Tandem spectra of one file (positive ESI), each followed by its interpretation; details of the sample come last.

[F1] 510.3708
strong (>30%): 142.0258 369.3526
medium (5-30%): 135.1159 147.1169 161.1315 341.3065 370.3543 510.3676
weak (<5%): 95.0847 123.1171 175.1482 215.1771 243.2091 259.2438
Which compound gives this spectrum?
Likely CC(C)CCCC(C)C1CCC2C3CC=C4CC(OP(=O)(O)OCCN)CCC4(C)C3CCC12C or a close isomer (C29H52NO4P, [M+H]+). Likely class: Steroids and steroid derivatives. Retention time: 550 s.
Fragment ions: 95.0847: C7H11+; 135.1159: C10H15+; 142.0258: C2H9NO4P+; 147.1169: C11H15+; 161.1315: C12H17+; 175.1482: C13H19+; 510.3676: C29H53NO4P+ precursor
Possible structures for C29H52NO4P [M+H]+ (probability): CC(C)CCCC(C)C1CCC2C3CC=C4CC(OP(=O)(O)OCCN)CCC4(C)C3CCC12C, p=0.35; not listed, p=0.65

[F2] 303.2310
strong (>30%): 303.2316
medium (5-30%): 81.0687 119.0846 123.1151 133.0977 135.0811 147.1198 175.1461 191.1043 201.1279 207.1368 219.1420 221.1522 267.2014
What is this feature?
Composition C20H31O2+; not identified further. Retention time: 552 s.

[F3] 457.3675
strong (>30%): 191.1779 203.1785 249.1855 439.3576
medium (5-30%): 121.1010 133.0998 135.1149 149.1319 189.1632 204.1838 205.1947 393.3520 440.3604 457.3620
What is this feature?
Composition C30H49O3+; not identified further. A better scan would help confirm this. Retention time: 553 s.
Fragment ions: 121.1010: C9H13+; 149.1319: C11H17+; 189.1632: C14H21+; 191.1779: C14H23+; 203.1785: C15H23+; 205.1947: C15H25+; 393.3520: C29H45+ loss of CH2O2 + H2O; 439.3576: C30H47O2+ loss of H2O; 457.3620: C30H49O3+ precursor
Possible structures for C30H48O3 [M+H]+ (probability): Oleanolic acid, CC1(C)CCC2(C(=O)O)CCC3(C)C(=CCC4C5(C)CCC(O)C(C)(C)C5CCC43C)C2C1, p=0.23; Betulinic Acid, C=C(C)C1CCC2(C(=O)O)CCC3(C)C(CCC4C5(C)CCC(O)C(C)(C)C5CCC43C)C12, p=0.03; Katonic acid, CC1(C(=O)O)CCC2(C)CCC3(C)C(=CCC4C5(C)CCC(O)C(C)(C)C5CCC43C)C2C1, p=0.03; not listed, p=0.71

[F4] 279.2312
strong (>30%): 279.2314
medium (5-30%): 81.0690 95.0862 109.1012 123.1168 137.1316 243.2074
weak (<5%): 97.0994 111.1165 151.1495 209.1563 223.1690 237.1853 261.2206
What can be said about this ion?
Probably FA 18:3, C18H30O2, as [M+H]+. Retention time: 554 s.
Fragment ions: 81.0690: C6H9+; 95.0862: C7H11+; 109.1012: C8H13+; 111.1165: C8H15+; 123.1168: C9H15+; 137.1316: C10H17+; 223.1690: C14H23O2+ loss of C4H8; 237.1853: C15H25O2+ loss of C3H6; 261.2206: C18H29O+ loss of H2O; 279.2314: C18H31O2+ precursor

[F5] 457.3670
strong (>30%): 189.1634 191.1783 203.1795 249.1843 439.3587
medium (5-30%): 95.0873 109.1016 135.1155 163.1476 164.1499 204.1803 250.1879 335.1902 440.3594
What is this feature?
Composition C30H49O3+; not identified further. Likely class: Prenol lipids. Retention time: 554 s.
Fragment ions: 109.1016: C8H13+; 135.1155: C10H15+; 163.1476: C12H19+; 189.1634: C14H21+; 191.1783: C14H23+; 203.1795: C15H23+; 249.1843: C16H25O2+
Possible structures for C30H48O3 [M+H]+ (probability): Ursolic acid (Malol), CC1CC(C(=O)O)C2CCC3(C)C(=CCC4C5(C)CCC(O)C(C)(C)C5CCC43C)C2C1C, p=0.12; Katonic acid, CC1(C(=O)O)CCC2(C)CCC3(C)C(=CCC4C5(C)CCC(O)C(C)(C)C5CCC43C)C2C1, p=0.07; Oleanolic acid, CC1(C)CCC2(C(=O)O)CCC3(C)C(=CCC4C5(C)CCC(O)C(C)(C)C5CCC43C)C2C1, p=0.04; Maprounic acid b805169k075, CC1CCC2(C)CCC3(C)C(=CCC4C5(C)CCC(O)C(C)(C)C5CCC43C)C2C1C(=O)O, p=0.03; not listed, p=0.74

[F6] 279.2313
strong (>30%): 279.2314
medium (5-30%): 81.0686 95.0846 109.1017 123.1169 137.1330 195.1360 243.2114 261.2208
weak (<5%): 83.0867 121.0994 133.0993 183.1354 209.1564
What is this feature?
Composition C18H31O2+; not identified further. Likely class: Fatty Acyls. A better scan would help confirm this. Retention time: 555 s.
Fragment ions: 81.0686: C6H9+; 95.0846: C7H11+; 109.1017: C8H13+; 123.1169: C9H15+; 137.1330: C10H17+; 261.2208: C18H29O+ loss of H2O; 279.2314: C18H31O2+ precursor

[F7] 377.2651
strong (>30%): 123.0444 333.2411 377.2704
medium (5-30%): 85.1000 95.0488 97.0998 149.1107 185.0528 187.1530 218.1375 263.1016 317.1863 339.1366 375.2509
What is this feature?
Fragments with one fitting formula: 123.0444 C7H7O2+, 95.0488 C6H7O+. Retention time: 555 s.

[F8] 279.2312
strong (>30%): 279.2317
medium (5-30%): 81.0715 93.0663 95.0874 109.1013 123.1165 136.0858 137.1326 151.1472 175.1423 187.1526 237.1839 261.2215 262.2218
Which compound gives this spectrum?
Composition C18H31O2+; not identified further. Retention time: 556 s.

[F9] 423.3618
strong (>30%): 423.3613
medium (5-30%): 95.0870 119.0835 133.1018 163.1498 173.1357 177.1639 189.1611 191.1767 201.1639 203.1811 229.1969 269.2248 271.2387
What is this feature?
Composition C30H47O+; not identified further. Retention time: 556 s.

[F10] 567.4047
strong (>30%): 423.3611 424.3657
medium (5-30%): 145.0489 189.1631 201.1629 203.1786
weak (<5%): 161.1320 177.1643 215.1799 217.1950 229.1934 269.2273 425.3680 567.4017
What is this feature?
Ion formula probably C36H55O5+. Likely class: Prenol lipids. Retention time: 557 s.
Fragment ions: 145.0489: C6H9O4+; 189.1631: C14H21+; 201.1629: C15H21+; 203.1786: C15H23+; 423.3611: C30H47O+; 567.4017: C36H55O5+ precursor
Possible structures for C36H56O6 [M+H-H2O]+ (probability): CC1=C(O)C(=O)CC(OC2CC(C)(C)CC3C4=CCC5C6(C)CCC(O)C(C)(CO)C6CCC5(C)C4(C)CCC23C)O1, p=0.14; not listed, p=0.86

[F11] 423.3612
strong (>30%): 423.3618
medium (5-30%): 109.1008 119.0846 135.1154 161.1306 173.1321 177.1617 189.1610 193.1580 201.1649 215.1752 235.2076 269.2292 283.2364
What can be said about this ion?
Composition C30H47O+; not identified further. A better scan would help confirm this. Retention time: 557 s.

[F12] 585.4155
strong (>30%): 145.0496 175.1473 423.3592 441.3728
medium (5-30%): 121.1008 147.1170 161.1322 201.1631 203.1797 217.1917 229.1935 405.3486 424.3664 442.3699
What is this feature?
Ion formula probably C36H57O6+. Retention time: 557 s.
Fragment ions: 121.1008: C9H13+; 145.0496: C6H9O4+; 147.1170: C11H15+; 161.1322: C12H17+; 175.1473: C13H19+; 201.1631: C15H21+; 203.1797: C15H23+; 229.1935: C17H25+; 405.3486: C30H45+; 423.3592: C30H47O+; 441.3728: C30H49O2+

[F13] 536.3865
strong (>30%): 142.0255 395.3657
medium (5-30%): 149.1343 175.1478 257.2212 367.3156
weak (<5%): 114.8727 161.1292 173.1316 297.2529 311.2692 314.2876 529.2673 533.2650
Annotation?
Ion formula probably C31H55NO4P+. Retention time: 557 s.
Fragment ions: 142.0255: C2H9NO4P+; 173.1316: C13H17+; 175.1478: C13H19+; 395.3657: C29H47+

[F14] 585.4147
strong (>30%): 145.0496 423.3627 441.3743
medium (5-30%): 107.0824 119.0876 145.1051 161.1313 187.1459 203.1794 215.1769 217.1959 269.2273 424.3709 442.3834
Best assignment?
Ion formula probably C36H57O6+. A better scan would help confirm this. Retention time: 558 s.

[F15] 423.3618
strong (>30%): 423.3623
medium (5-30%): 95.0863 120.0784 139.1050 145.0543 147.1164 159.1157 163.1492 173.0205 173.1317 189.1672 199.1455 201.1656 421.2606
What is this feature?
Ion formula probably C30H47O+. Retention time: 559 s.

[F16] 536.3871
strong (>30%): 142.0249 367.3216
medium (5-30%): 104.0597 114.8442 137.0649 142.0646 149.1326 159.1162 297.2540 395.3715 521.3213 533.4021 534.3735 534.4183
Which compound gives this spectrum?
Ion formula probably C31H55NO4P+. A better scan would help confirm this. Retention time: 559 s.

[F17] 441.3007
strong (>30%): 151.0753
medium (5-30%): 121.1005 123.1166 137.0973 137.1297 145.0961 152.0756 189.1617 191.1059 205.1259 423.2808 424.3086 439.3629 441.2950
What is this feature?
Ion formula probably C28H41O4+. Retention time: 560 s.
Fragment ions: 121.1005: C9H13+; 123.1166: C9H15+; 151.0753: C9H11O2+; 191.1059: C12H15O2+; 441.2950: C28H41O4+ precursor

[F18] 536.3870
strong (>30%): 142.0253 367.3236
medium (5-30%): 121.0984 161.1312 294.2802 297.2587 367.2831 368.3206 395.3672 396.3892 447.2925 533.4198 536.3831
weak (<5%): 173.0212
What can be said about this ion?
Ion formula probably C31H55NO4P+. A better scan would help confirm this. Retention time: 561 s.
Fragment ions: 142.0253: C2H9NO4P+; 161.1312: C12H17+; 367.3236: C26H41N+•; 395.3672: C29H47+; 536.3831: C31H55NO4P+ precursor

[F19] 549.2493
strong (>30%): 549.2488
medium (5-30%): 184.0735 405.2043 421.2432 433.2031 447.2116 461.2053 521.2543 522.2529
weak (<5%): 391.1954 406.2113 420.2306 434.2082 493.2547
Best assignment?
Mass differences fit CO to 521.2543. Retention time: 562 s.

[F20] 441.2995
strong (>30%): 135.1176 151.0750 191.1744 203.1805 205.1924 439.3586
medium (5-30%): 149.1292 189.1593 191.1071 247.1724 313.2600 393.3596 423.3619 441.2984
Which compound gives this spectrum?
Ion formula probably C28H41O4+. Much of the strong signal is not assigned to this ion. Retention time: 562 s.

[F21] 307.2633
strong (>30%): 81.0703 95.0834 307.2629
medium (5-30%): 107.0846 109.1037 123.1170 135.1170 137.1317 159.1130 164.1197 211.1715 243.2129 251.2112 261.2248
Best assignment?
A weak lead: FA 18:3 ethyl ester, C20H34O2, [M+H]+. Retention time: 563 s.

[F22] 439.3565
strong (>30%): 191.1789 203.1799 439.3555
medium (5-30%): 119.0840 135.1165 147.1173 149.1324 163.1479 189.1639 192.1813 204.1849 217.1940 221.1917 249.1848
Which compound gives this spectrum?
Composition C30H47O2+; not identified further. Likely class: Prenol lipids. Retention time: 564 s.
Fragment ions: 135.1165: C10H15+; 147.1173: C11H15+; 149.1324: C11H17+; 163.1479: C12H19+; 189.1639: C14H21+; 191.1789: C14H23+; 217.1940: C16H25+; 249.1848: C16H25O2+; 439.3555: C30H47O2+ precursor

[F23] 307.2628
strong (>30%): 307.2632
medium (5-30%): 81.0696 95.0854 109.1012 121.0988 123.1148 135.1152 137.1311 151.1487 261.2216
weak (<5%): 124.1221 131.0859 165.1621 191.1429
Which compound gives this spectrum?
A weak lead: FA 18:3 ethyl ester, C20H34O2, [M+H]+. A better scan would help confirm this. Retention time: 565 s.
Fragment ions: 81.0696: C6H9+; 95.0854: C7H11+; 109.1012: C8H13+; 131.0859: C10H11+; 137.1311: C10H17+; 191.1429: C13H19O+; 261.2216: C18H29O+ loss of C2H6O; 307.2632: C20H35O2+ precursor

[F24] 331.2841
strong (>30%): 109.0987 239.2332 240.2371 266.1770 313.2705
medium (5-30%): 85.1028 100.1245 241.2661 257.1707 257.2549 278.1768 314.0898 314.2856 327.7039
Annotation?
Composition C19H39O4+; not identified further. Much of the strong signal is not assigned to this ion. Retention time: 566 s.

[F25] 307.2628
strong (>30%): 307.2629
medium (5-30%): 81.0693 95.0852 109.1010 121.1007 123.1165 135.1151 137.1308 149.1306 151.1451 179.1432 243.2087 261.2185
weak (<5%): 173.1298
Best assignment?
Composition C20H35O2+; not identified further. A better scan would help confirm this. Retention time: 566 s.

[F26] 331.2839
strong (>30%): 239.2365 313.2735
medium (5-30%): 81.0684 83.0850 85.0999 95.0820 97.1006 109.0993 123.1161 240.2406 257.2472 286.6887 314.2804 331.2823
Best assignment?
Probably MG 16:0, C19H38O4, as [M+H]+. Retention time: 567 s.
Fragment ions: 83.0850: C6H11+; 97.1006: C7H13+; 123.1161: C9H15+; 239.2365: C16H31O+ loss of C3H8O3; 257.2472: C16H33O2+ loss of C3H6O2; 313.2735: C19H37O3+ loss of H2O; 331.2823: C19H39O4+ precursor

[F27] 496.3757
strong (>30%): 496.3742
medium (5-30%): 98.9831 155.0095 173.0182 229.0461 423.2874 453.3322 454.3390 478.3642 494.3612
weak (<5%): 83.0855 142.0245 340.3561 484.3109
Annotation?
Ion formula probably C25H55NO6P+. Retention time: 570 s.
Fragment ions: 83.0855: C6H11+; 98.9831: H4O4P+; 155.0095: C3H8O5P+; 340.3561: C22H46NO+; 423.2874: C21H44O6P+ loss of C4H11N; 453.3322: C23H50O6P+ loss of C2H5N; 478.3642: C25H53NO5P+ loss of H2O; 496.3742: C25H55NO6P+ precursor

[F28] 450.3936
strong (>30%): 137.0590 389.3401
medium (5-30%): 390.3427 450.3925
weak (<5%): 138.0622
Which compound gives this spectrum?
Tentative formulas, best first: C28H52NO3+ 0.86. The first would be C28H51NO3 as [M+H]+. If C28H52NO3+: main product ions: 389.3401 C26H45O2+, 137.0590 C8H9O2+. Retention time: 571 s.

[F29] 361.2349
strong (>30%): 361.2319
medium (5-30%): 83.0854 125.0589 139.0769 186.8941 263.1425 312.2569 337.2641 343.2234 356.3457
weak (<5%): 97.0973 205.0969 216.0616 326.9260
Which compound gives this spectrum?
Ion formula probably C20H34NaO4+. Retention time: 571 s.

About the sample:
Organism: Mus musculus
Acquired on: maXis
Sample: health: autism spectrum disorder model
Data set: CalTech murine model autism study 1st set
